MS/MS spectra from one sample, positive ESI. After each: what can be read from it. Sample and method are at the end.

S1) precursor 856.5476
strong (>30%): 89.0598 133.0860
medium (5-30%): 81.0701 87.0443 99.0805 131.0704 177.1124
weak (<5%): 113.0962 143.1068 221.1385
Best ion formula, uncertain: C38H82NO19+. Class: Organooxygen compounds. (p = 0.66). Observed at 367 s.
Annotated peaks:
- 81.0701 C6H9+
- 87.0443 C4H7O2+
- 89.0598 C4H9O2+
- 99.0805 C6H11O+
- 113.0962 C7H13O+
- 131.0704 C6H11O3+
- 133.0860 C6H13O3+
- 143.1068 C8H15O2+
- 177.1124 C8H17O4+
Possible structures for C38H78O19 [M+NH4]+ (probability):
- CCC(CO)(COCCOCCOCCOCCOCCOCCOCCOCCO)COCCOCCOCCOCCOCCOCCOCCOCCO (in silico): 0.08
- OCCOCCOCCOCCOCCOCCOCCOCCOCCCCOCCOCCOCCOCCOCCOCCOCCOCCOCCO: 0.04
- none of these: 0.88

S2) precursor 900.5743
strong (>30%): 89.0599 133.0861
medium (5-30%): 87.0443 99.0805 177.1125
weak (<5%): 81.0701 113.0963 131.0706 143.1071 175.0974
Best ion formula, uncertain: C40H86NO20+. (p = 0.51). Observed at 371 s.
Annotated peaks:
- 87.0443 C4H7O2+
- 89.0599 C4H9O2+
- 99.0805 C6H11O+
- 131.0706 C6H11O3+
- 133.0861 C6H13O3+
- 177.1125 C8H17O4+

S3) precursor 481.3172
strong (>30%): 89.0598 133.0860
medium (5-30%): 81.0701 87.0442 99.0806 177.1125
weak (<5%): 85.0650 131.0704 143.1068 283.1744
Small ions: 133.0860 C6H13O3+, 99.0806 C6H11O+, 89.0598 C4H9O2+, 87.0442 C4H7O2+, 81.0701 C6H9+. Ranked ion formulas (unconfirmed): C27H45O7+ 0.28. Observed at 372 s.

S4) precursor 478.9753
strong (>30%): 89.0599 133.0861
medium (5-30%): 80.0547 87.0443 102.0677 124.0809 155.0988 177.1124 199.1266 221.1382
Small ions: 133.0861 C6H13O3+, 89.0599 C4H9O2+, 87.0443 C4H7O2+. Observed at 373 s.

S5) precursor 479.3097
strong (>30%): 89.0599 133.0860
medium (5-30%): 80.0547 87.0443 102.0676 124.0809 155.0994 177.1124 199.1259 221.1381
Small ions: 133.0860 C6H13O3+, 89.0599 C4H9O2+, 87.0443 C4H7O2+. Observed at 373 s.

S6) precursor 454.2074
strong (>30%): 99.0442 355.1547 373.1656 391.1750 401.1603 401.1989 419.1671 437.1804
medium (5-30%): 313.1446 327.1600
Ion C22H32NO9+, likely [M+NH4]+ of C22H28O9; structure open. (p = 0.97). Observed at 374 s.
Annotated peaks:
- 99.0442 C5H7O2+
- 327.1600 C20H23O4+ loss of C2H9NO5
- 355.1547 C21H23O5+ loss of CH9NO4
- 373.1656 C21H25O6+ loss of CH7NO3
- 391.1750 C21H27O7+ loss of CH5NO2
- 401.1603 C22H25O7+ loss of 2 H2O + NH3
- 437.1804 C22H29O9+ loss of NH3

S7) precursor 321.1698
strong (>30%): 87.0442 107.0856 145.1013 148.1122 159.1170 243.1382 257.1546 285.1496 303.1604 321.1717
Ion C18H25O5+, likely [M+H]+ of C18H24O5; structure open. (p = 0.88). Observed at 375 s.
Annotated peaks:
- 87.0442 C4H7O2+
- 107.0856 C8H11+
- 145.1013 C11H13+ loss of C7H12O5
- 159.1170 C12H15+ loss of C6H10O5
- 243.1382 C16H19O2+ loss of C2H6O3
- 257.1546 C17H21O2+ loss of CH2O2 + H2O
- 285.1496 C18H21O3+ loss of 2 H2O
- 321.1717 C18H25O5+ (precursor)

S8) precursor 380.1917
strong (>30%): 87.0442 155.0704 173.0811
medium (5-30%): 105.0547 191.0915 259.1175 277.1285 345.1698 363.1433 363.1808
[M+NH4]+ of C16H26O9; best candidate, uncertain: CC(O)CC(=O)OC(C)CC(=O)OC(C)CC(=O)OC(C)CC(=O)O. Class: Carboxylic acids and derivatives. (p = 0.70). Observed at 377 s.
Annotated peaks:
- 87.0442 C4H7O2+
- 105.0547 C4H9O3+
- 155.0704 C8H11O3+
- 173.0811 C8H13O4+
- 191.0915 C8H15O5+ loss of C8H15NO4
- 259.1175 C12H19O6+ loss of C4H11NO3
- 277.1285 C12H21O7+ loss of C4H9NO2
Possible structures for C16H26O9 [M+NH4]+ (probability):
- CC(O)CC(=O)OC(C)CC(=O)OC(C)CC(=O)OC(C)CC(=O)O: 0.70
- none of these: 0.30

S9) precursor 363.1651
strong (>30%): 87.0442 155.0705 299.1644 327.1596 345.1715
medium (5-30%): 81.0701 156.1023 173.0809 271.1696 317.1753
Tentatively CC(O)CC(=O)OC(C)CC(=O)OC(C)CC(=O)OC(C)CC(=O)O or a related isomer (C16H26O9, [M+H]+). (p = 0.51). Observed at 380 s.
Annotated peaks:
- 81.0701 C6H9+
- 87.0442 C4H7O2+
- 155.0705 C8H11O3+
- 173.0809 C8H13O4+ loss of C8H14O5
Possible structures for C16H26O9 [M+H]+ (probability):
- CC(O)CC(=O)OC(C)CC(=O)OC(C)CC(=O)OC(C)CC(=O)O: 0.35
- none of these: 0.65

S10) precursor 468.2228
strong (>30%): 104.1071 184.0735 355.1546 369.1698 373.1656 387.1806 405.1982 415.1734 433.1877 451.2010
Small ions: 104.1071 C5H14NO+. Observed at 380 s.

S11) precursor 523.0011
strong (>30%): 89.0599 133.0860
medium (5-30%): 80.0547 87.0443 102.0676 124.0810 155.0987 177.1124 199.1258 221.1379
Small ions: 133.0860 C6H13O3+, 89.0599 C4H9O2+, 87.0443 C4H7O2+. Observed at 381 s.

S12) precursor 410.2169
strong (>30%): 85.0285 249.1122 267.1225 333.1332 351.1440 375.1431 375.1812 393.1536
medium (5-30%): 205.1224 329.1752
Mass differences fit C3H9N to 351.1440. Ranked ion formulas (unconfirmed): C21H32NO7+ 0.82. If right, neutral C21H28O7, [M+NH4]+. Under C21H32NO7+: fragment formulas: 375.1812 C21H27O6+, 351.1440 C18H23O7+, 333.1332 C18H21O6+, 329.1752 C20H25O4+, 267.1225 C14H19O5+, 249.1122 C14H17O4+, 205.1224 C13H17O2+, 85.0285 C4H5O2+. Observed at 388 s.

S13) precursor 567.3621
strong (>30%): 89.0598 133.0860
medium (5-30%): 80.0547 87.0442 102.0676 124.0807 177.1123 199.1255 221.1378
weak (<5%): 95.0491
Small ions: 133.0860 C6H13O3+, 89.0598 C4H9O2+, 87.0442 C4H7O2+. Ranked ion formulas (unconfirmed): C28H52N2NaO8+ 0.15. Observed at 388 s.

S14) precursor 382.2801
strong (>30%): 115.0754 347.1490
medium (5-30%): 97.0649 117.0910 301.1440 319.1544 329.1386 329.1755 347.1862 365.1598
Ion C18H40NO7+, likely [M+NH4]+ of C18H36O7; structure open. Some main peaks are unassigned, so the spectrum may be mixed. Observed at 394 s.

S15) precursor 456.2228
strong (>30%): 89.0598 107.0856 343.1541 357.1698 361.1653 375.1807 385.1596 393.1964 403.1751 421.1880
The ion is C22H34NO9+. (p = 0.99). Observed at 397 s.
Annotated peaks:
- 89.0598 C4H9O2+
- 107.0856 C8H11+
- 343.1541 C20H23O5+ loss of C2H11NO4
- 357.1698 C21H25O5+ loss of CH9NO4
- 361.1653 C20H25O6+ loss of C2H9NO3
- 375.1807 C21H27O6+ loss of CH7NO3
- 403.1751 C22H27O7+ loss of 2 H2O + NH3

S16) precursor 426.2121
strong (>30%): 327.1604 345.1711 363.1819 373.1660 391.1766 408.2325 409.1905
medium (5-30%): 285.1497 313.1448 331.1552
Ion C21H32NO8+, likely [M+NH4]+ of C21H28O8; structure open. Observed at 398 s.

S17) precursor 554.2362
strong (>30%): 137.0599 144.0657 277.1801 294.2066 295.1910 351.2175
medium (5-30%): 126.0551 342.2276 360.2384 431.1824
Small ions: 144.0657 C6H10NO3+, 137.0599 C8H9O2+, 126.0551 C6H8NO2+. Ranked ion formulas (unconfirmed): C23H41NO12P+ 0.47; C28H37NNaO9+ 0.13. Observed at 407 s.

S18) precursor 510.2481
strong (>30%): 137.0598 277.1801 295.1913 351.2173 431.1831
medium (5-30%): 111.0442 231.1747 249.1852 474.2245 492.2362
Ranked ion formulas (unconfirmed): C29H36NO7+ 0.84. If right, neutral C29H35NO7, [M+H]+. Under C29H36NO7+: peaks explained: 351.2173 C20H31O5+, 295.1913 C17H27O4+, 277.1801 C17H25O3+, 249.1852 C16H25O2+, 231.1747 C16H23O+, 137.0598 C8H9O2+, 111.0442 C6H7O2+. Observed at 408 s.

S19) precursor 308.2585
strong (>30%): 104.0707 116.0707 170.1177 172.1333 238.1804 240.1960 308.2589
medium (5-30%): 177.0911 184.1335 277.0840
Best ion formula, uncertain: C19H34NO2+. (p = 0.80). Observed at 408 s.
Annotated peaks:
- 104.0707 C4H10NO2+
- 116.0707 C5H10NO2+ loss of C14H24
- 170.1177 C9H16NO2+ loss of C10H18
- 172.1333 C9H18NO2+ loss of C10H16
- 184.1335 C10H18NO2+ loss of C9H16
- 238.1804 C14H24NO2+ loss of C5H10
- 240.1960 C14H26NO2+ loss of C5H8
- 308.2589 C19H34NO2+ (precursor)

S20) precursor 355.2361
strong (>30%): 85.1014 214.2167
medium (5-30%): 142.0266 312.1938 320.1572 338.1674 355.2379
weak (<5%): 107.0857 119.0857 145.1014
Mass differences fit C2H8NO4P to 214.2167. Small ions: 85.1014 C6H13+. Observed at 409 s.

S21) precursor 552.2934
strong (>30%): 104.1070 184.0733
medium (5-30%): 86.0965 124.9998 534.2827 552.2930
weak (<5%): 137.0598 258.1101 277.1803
Ranked ion formulas (unconfirmed): C30H43NNaO7+ 0.76. If right, neutral C30H43NO7, [M+Na]+. Under C30H43NNaO7+: fragment formulas: 534.2827 C30H41NNaO6+, 184.0733 C10H11NNaO+, 104.1070 C5H14NO+, 86.0965 C5H12N+. Observed at 411 s.

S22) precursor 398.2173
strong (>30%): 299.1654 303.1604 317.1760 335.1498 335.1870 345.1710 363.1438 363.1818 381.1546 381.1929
Ion C20H32NO7+, likely [M+NH4]+ of C20H28O7; structure open. Observed at 412 s.

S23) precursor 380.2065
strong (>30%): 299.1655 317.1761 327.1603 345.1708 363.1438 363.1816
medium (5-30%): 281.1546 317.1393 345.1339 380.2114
Ion C20H30NO6+, likely [M+NH4]+ of C20H26O6; structure open. Observed at 415 s.

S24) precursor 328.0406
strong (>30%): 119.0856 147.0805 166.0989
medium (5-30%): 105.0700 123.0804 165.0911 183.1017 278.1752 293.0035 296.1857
Small ions: 123.0804 C8H11O+, 119.0856 C9H11+, 105.0700 C8H9+. Ranked ion formulas (unconfirmed): C14H15ClNO4S+ 0.38. Observed at 418 s.

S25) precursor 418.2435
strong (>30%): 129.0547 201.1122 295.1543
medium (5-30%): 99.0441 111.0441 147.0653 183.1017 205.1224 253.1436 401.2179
The ion is C20H36NO8+. (p = 0.98). Observed at 423 s.
Annotated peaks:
- 99.0441 C5H7O2+
- 111.0441 C6H7O2+
- 129.0547 C6H9O3+
- 147.0653 C6H11O4+
- 183.1017 C10H15O3+
- 201.1122 C10H17O4+
- 205.1224 C13H17O2+
- 253.1436 C14H21O4+ loss of C6H15NO4
- 401.2179 C20H33O8+ loss of NH3

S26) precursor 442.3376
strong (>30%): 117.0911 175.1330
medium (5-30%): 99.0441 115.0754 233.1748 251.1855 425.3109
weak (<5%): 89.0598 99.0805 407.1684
Likely PPG (7), CC(O)COC(C)COC(C)COC(C)COC(C)COC(C)COC(C)CO (C21H44O8, [M+NH4]+). (p = 0.73). Observed at 427 s.
Annotated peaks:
- 89.0598 C4H9O2+ (*COC(C)CO)
- 99.0441 C5H7O2+
- 99.0805 C6H11O+
- 115.0754 C6H11O2+
- 117.0911 C6H13O2+
- 175.1330 C9H19O3+
- 233.1748 C12H25O4+
- 251.1855 C12H27O5+ loss of C9H21NO3
- 425.3109 C21H45O8+ loss of NH3
Possible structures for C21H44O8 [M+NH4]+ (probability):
- PPG (7), CC(O)COC(C)COC(C)COC(C)COC(C)COC(C)COC(C)CO: 0.73
- CC(O)COCC(C)OCC(C)OCC(C)OCC(C)OCC(C)OCC(C)O: 0.04
- none of these: 0.23

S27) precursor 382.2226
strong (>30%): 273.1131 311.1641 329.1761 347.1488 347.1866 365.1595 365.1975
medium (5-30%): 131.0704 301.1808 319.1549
Ion C20H32NO6+, likely [M+NH4]+ of C20H28O6; structure open. (p = 0.93). Observed at 428 s.
Annotated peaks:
- 131.0704 C6H11O3+
- 301.1808 C19H25O3+ loss of CH7NO3
- 311.1641 C20H23O3+ loss of H9NO3
- 319.1549 C18H23O5+ loss of C2H9NO

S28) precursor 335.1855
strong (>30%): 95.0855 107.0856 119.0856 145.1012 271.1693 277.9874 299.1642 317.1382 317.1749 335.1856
The ion is C19H27O5+. (p = 1.00). Observed at 430 s.
Annotated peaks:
- 95.0855 C7H11+
- 107.0856 C8H11+
- 119.0856 C9H11+
- 145.1012 C11H13+ loss of C8H14O5
- 271.1693 C18H23O2+ loss of CH2O2 + H2O
- 299.1642 C19H23O3+ loss of 2 H2O
- 317.1749 C19H25O4+ loss of H2O
- 335.1856 C19H27O5+ (precursor)

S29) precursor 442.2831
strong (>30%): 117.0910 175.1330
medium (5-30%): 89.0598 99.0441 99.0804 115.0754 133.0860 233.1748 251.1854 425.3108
Small ions: 133.0860 C6H13O3+, 117.0910 C6H13O2+, 115.0754 C6H11O2+, 99.0804 C6H11O+, 99.0441 C5H7O2+, 89.0598 C4H9O2+. Ranked ion formulas (unconfirmed): C20H44NO7S+ 0.14. Observed at 431 s.

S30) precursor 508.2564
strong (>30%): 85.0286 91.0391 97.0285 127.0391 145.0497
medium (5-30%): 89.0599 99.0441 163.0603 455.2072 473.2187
Best ion formula, uncertain: C23H42NO9S+. This scan alone may not settle the call. (p = 0.67). Observed at 432 s.
Annotated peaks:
- 85.0286 C4H5O2+
- 89.0599 C4H9O2+
- 91.0391 C3H7O3+
- 97.0285 C5H5O2+
- 99.0441 C5H7O2+
- 127.0391 C6H7O3+
- 145.0497 C6H9O4+
- 163.0603 C6H11O5+
Possible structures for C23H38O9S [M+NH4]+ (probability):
- O=S(=O)(O)c1ccc(CCCCCCCCCCCOC2OC(CO)C(O)C(O)C2O)cc1 (in silico): 0.10
- none of these: 0.90

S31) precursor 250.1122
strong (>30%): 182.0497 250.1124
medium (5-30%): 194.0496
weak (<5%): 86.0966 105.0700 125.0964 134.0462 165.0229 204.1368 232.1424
[M+H]+ of C11H15N5S; best candidate, uncertain: N-(3-methylbut-2-enyl)-2-methylsulfanyl-7H-purin-6-amine, CSc1nc(NCC=C(C)C)c2[nH]cnc2n1. (p = 0.61). Observed at 432 s.
Annotated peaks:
- 182.0497 C6H8N5S+ loss of C5H8
- 194.0496 C7H8N5S+ loss of C4H8
- 250.1124 C11H16N5S+ (precursor)
Possible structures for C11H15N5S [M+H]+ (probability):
- N-(3-methylbut-2-enyl)-2-methylsulfanyl-7H-purin-6-amine, CSc1nc(NCC=C(C)C)c2[nH]cnc2n1: 0.61
- none of these: 0.39

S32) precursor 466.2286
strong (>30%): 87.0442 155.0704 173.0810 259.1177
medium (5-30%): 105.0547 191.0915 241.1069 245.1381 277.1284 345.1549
Likely CC(O)CC(=O)OC(C)CC(=O)OC(C)CC(=O)OC(C)CC(=O)OC(C)CC(=O)O (C20H32O11, [M+NH4]+). (p = 0.73). Observed at 441 s.
Annotated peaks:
- 87.0442 C4H7O2+
- 105.0547 C4H9O3+
- 155.0704 C8H11O3+
- 173.0810 C8H13O4+
- 191.0915 C8H15O5+
- 241.1069 C12H17O5+
- 245.1381 C12H21O5+
- 259.1177 C12H19O6+
- 277.1284 C12H21O7+ loss of C8H15NO4
- 345.1549 C16H25O8+ loss of C4H11NO3
Possible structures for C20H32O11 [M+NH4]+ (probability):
- CC(O)CC(=O)OC(C)CC(=O)OC(C)CC(=O)OC(C)CC(=O)OC(C)CC(=O)O: 0.73
- none of these: 0.27

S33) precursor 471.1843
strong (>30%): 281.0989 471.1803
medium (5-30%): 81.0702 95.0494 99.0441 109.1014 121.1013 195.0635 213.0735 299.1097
Small ions: 121.1013 C9H13+, 109.1014 C8H13+, 99.0441 C5H7O2+, 95.0494 C6H7O+, 81.0702 C6H9+. Observed at 442 s.

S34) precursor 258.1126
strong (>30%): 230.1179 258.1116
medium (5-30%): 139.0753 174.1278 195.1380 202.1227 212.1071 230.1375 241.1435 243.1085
Best ion formula, uncertain: C15H16NO3+. (p = 0.69). Observed at 446 s.
Annotated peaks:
- 139.0753 C8H11O2+ loss of C7H5NO
- 174.1278 C12H16N+ loss of C3O3
- 202.1227 C13H16NO+ loss of C2O2
- 212.1071 C14H14NO+ loss of CH2O2
- 230.1179 C14H16NO2+ loss of CO
- 258.1116 C15H16NO3+ (precursor)

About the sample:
Source given for the study: environmental samples
Instrument: Q Exactive
Study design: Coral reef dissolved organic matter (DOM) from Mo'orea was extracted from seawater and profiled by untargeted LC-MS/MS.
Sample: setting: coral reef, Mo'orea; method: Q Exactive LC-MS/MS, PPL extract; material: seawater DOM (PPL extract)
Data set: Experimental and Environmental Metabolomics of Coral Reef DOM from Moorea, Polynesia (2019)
